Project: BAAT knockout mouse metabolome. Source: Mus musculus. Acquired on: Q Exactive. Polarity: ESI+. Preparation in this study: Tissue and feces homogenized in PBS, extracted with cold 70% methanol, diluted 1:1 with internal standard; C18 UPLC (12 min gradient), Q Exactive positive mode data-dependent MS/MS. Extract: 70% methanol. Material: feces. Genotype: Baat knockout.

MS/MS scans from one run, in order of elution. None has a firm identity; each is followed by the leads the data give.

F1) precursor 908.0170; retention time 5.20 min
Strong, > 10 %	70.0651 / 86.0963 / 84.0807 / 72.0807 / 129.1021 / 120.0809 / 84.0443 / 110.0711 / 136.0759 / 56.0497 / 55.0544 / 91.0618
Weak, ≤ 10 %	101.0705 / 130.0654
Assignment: Fragments with one fitting formula: 136.0759 C8H10NO+, 130.0654 C9H8N+, 129.1021 C6H13N2O+, 120.0809 C8H10N+, 110.0711 C5H8N3+, 101.0705 C4H9N2O+, 86.0963 C5H12N+, 84.0807 C5H10N+, 84.0443 C4H6NO+, 72.0807 C4H10N+, 70.0651 C4H8N+, 56.0497 C3H6N+, 55.0544 C4H7+. Commonly read as 136.0759 (tyrosine immonium), 120.0809 (phenylalanine immonium), 110.0711 (histidine immonium), though other structures fit.

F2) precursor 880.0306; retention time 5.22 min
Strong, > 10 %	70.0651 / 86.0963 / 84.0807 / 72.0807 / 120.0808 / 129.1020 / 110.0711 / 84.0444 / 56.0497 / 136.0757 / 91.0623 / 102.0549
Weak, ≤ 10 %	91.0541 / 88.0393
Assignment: Fragments with one fitting formula: 136.0757 C8H10NO+, 129.1020 C6H13N2O+, 120.0808 C8H10N+, 110.0711 C5H8N3+, 102.0549 C4H8NO2+, 91.0541 C7H7+, 88.0393 C3H6NO2+, 86.0963 C5H12N+, 84.0807 C5H10N+, 84.0444 C4H6NO+, 72.0807 C4H10N+, 70.0651 C4H8N+, 56.0497 C3H6N+. Commonly read as 136.0757 (tyrosine immonium), 120.0808 (phenylalanine immonium), 110.0711 (histidine immonium), though other structures fit.

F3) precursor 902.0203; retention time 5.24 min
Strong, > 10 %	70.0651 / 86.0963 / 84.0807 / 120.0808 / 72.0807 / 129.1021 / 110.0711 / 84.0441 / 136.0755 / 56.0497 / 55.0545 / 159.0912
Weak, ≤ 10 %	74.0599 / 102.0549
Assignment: Fragments with one fitting formula: 159.0912 C10H11N2+, 136.0755 C8H10NO+, 129.1021 C6H13N2O+, 120.0808 C8H10N+, 110.0711 C5H8N3+, 102.0549 C4H8NO2+, 86.0963 C5H12N+, 84.0807 C5H10N+, 84.0441 C4H6NO+, 74.0599 C3H8NO+, 72.0807 C4H10N+, 70.0651 C4H8N+, 56.0497 C3H6N+, 55.0545 C4H7+. Commonly read as 136.0755 (tyrosine immonium), 120.0808 (phenylalanine immonium), 110.0711 (histidine immonium), though other structures fit.

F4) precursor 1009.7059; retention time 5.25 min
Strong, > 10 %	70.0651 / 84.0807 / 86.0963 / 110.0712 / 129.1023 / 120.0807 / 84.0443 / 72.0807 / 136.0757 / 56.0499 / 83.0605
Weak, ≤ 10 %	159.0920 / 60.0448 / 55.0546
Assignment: Fragments with one fitting formula: 159.0920 C10H11N2+, 136.0757 C8H10NO+, 129.1023 C6H13N2O+, 120.0807 C8H10N+, 110.0712 C5H8N3+, 86.0963 C5H12N+, 84.0807 C5H10N+, 84.0443 C4H6NO+, 83.0605 C4H7N2+, 72.0807 C4H10N+, 70.0651 C4H8N+, 60.0448 C2H6NO+, 56.0499 C3H6N+, 55.0546 C4H7+. Commonly read as 136.0757 (tyrosine immonium), 120.0807 (phenylalanine immonium), 110.0712 (histidine immonium), though other structures fit.

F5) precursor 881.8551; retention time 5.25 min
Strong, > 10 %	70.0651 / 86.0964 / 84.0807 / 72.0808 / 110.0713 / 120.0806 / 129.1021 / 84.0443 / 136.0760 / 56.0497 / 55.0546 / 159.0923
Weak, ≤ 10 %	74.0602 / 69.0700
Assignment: Fragments with one fitting formula: 136.0760 C8H10NO+, 129.1021 C6H13N2O+, 120.0806 C8H10N+, 110.0713 C5H8N3+, 86.0964 C5H12N+, 84.0807 C5H10N+, 84.0443 C4H6NO+, 74.0602 C3H8NO+, 72.0808 C4H10N+, 70.0651 C4H8N+, 69.0700 C5H9+, 56.0497 C3H6N+, 55.0546 C4H7+. Commonly read as 136.0760 (tyrosine immonium), 120.0806 (phenylalanine immonium), 110.0713 (histidine immonium), though other structures fit.

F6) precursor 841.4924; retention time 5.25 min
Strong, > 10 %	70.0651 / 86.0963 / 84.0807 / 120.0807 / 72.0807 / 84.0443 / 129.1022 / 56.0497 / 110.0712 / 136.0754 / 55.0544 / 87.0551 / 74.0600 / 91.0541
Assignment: Fragments with one fitting formula: 136.0754 C8H10NO+, 129.1022 C6H13N2O+, 120.0807 C8H10N+, 110.0712 C5H8N3+, 91.0541 C7H7+, 87.0551 C3H7N2O+, 86.0963 C5H12N+, 84.0807 C5H10N+, 84.0443 C4H6NO+, 74.0600 C3H8NO+, 72.0807 C4H10N+, 70.0651 C4H8N+, 56.0497 C3H6N+, 55.0544 C4H7+. Commonly read as 136.0754 (tyrosine immonium), 120.0807 (phenylalanine immonium), 110.0712 (histidine immonium), though other structures fit.

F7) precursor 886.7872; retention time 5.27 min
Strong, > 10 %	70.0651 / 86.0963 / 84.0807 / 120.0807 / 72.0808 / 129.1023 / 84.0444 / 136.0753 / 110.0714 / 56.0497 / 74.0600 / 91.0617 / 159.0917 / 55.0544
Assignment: Fragments with one fitting formula: 159.0917 C10H11N2+, 136.0753 C8H10NO+, 129.1023 C6H13N2O+, 120.0807 C8H10N+, 110.0714 C5H8N3+, 86.0963 C5H12N+, 84.0807 C5H10N+, 84.0444 C4H6NO+, 74.0600 C3H8NO+, 72.0808 C4H10N+, 70.0651 C4H8N+, 56.0497 C3H6N+, 55.0544 C4H7+. Commonly read as 136.0753 (tyrosine immonium), 120.0807 (phenylalanine immonium), 110.0714 (histidine immonium), though other structures fit.

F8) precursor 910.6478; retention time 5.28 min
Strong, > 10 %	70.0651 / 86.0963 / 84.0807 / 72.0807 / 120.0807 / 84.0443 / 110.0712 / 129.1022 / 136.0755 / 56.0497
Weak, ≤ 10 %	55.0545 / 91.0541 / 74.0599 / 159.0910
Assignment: Fragments with one fitting formula: 159.0910 C10H11N2+, 136.0755 C8H10NO+, 129.1022 C6H13N2O+, 120.0807 C8H10N+, 110.0712 C5H8N3+, 91.0541 C7H7+, 86.0963 C5H12N+, 84.0807 C5H10N+, 84.0443 C4H6NO+, 74.0599 C3H8NO+, 72.0807 C4H10N+, 70.0651 C4H8N+, 56.0497 C3H6N+, 55.0545 C4H7+. Commonly read as 136.0755 (tyrosine immonium), 120.0807 (phenylalanine immonium), 110.0712 (histidine immonium), though other structures fit.

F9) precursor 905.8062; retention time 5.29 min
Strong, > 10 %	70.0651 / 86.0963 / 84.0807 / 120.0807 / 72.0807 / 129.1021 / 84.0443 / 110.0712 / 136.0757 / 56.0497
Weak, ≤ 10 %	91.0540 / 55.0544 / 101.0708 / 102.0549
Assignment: Fragments with one fitting formula: 136.0757 C8H10NO+, 129.1021 C6H13N2O+, 120.0807 C8H10N+, 110.0712 C5H8N3+, 102.0549 C4H8NO2+, 101.0708 C4H9N2O+, 91.0540 C7H7+, 86.0963 C5H12N+, 84.0807 C5H10N+, 84.0443 C4H6NO+, 72.0807 C4H10N+, 70.0651 C4H8N+, 56.0497 C3H6N+, 55.0544 C4H7+. Commonly read as 136.0757 (tyrosine immonium), 120.0807 (phenylalanine immonium), 110.0712 (histidine immonium), though other structures fit.

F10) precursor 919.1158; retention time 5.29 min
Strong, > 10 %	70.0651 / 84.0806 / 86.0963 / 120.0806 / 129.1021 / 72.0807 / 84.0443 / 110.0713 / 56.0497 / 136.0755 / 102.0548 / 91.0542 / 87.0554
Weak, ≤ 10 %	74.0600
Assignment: Fragments with one fitting formula: 136.0755 C8H10NO+, 129.1021 C6H13N2O+, 120.0806 C8H10N+, 110.0713 C5H8N3+, 102.0548 C4H8NO2+, 91.0542 C7H7+, 87.0554 C3H7N2O+, 86.0963 C5H12N+, 84.0806 C5H10N+, 84.0443 C4H6NO+, 74.0600 C3H8NO+, 72.0807 C4H10N+, 70.0651 C4H8N+, 56.0497 C3H6N+. Commonly read as 136.0755 (tyrosine immonium), 120.0806 (phenylalanine immonium), 110.0713 (histidine immonium), though other structures fit.

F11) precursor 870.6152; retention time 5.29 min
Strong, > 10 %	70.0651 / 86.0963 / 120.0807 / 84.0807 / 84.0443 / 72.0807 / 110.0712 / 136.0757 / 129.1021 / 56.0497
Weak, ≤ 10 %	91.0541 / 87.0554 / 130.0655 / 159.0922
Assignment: Fragments with one fitting formula: 136.0757 C8H10NO+, 130.0655 C9H8N+, 129.1021 C6H13N2O+, 120.0807 C8H10N+, 110.0712 C5H8N3+, 91.0541 C7H7+, 87.0554 C3H7N2O+, 86.0963 C5H12N+, 84.0807 C5H10N+, 84.0443 C4H6NO+, 72.0807 C4H10N+, 70.0651 C4H8N+, 56.0497 C3H6N+. Commonly read as 136.0757 (tyrosine immonium), 120.0807 (phenylalanine immonium), 110.0712 (histidine immonium), though other structures fit.

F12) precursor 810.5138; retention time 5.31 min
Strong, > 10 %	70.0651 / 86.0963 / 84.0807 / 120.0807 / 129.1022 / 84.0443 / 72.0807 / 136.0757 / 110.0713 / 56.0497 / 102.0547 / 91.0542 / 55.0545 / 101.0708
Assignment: Fragments with one fitting formula: 136.0757 C8H10NO+, 129.1022 C6H13N2O+, 120.0807 C8H10N+, 110.0713 C5H8N3+, 102.0547 C4H8NO2+, 101.0708 C4H9N2O+, 91.0542 C7H7+, 86.0963 C5H12N+, 84.0807 C5H10N+, 84.0443 C4H6NO+, 72.0807 C4H10N+, 70.0651 C4H8N+, 56.0497 C3H6N+, 55.0545 C4H7+. Commonly read as 136.0757 (tyrosine immonium), 120.0807 (phenylalanine immonium), 110.0713 (histidine immonium), though other structures fit.

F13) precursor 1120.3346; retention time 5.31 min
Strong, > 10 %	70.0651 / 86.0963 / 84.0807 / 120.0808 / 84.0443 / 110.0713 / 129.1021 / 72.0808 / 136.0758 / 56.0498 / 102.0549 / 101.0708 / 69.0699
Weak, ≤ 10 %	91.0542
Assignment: Fragments with one fitting formula: 136.0758 C8H10NO+, 129.1021 C6H13N2O+, 120.0808 C8H10N+, 110.0713 C5H8N3+, 102.0549 C4H8NO2+, 101.0708 C4H9N2O+, 91.0542 C7H7+, 86.0963 C5H12N+, 84.0807 C5H10N+, 84.0443 C4H6NO+, 72.0808 C4H10N+, 70.0651 C4H8N+, 69.0699 C5H9+, 56.0498 C3H6N+. Commonly read as 136.0758 (tyrosine immonium), 120.0808 (phenylalanine immonium), 110.0713 (histidine immonium), though other structures fit.

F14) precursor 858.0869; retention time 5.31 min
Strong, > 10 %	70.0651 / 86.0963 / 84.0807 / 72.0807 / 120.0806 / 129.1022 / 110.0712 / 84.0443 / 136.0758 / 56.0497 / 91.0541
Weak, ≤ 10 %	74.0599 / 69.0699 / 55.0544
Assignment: Fragments with one fitting formula: 136.0758 C8H10NO+, 129.1022 C6H13N2O+, 120.0806 C8H10N+, 110.0712 C5H8N3+, 91.0541 C7H7+, 86.0963 C5H12N+, 84.0807 C5H10N+, 84.0443 C4H6NO+, 74.0599 C3H8NO+, 72.0807 C4H10N+, 70.0651 C4H8N+, 69.0699 C5H9+, 56.0497 C3H6N+, 55.0544 C4H7+. Commonly read as 136.0758 (tyrosine immonium), 120.0806 (phenylalanine immonium), 110.0712 (histidine immonium), though other structures fit.

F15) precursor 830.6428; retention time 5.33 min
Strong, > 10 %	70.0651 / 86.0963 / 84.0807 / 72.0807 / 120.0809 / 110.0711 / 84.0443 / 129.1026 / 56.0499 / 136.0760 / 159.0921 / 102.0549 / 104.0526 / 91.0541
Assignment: Fragments with one fitting formula: 159.0921 C10H11N2+, 136.0760 C8H10NO+, 129.1026 C6H13N2O+, 120.0809 C8H10N+, 110.0711 C5H8N3+, 102.0549 C4H8NO2+, 91.0541 C7H7+, 86.0963 C5H12N+, 84.0807 C5H10N+, 84.0443 C4H6NO+, 72.0807 C4H10N+, 70.0651 C4H8N+, 56.0499 C3H6N+. Commonly read as 159.0921 (tryptophan immonium), 136.0760 (tyrosine immonium), 120.0809 (phenylalanine immonium), though other structures fit.
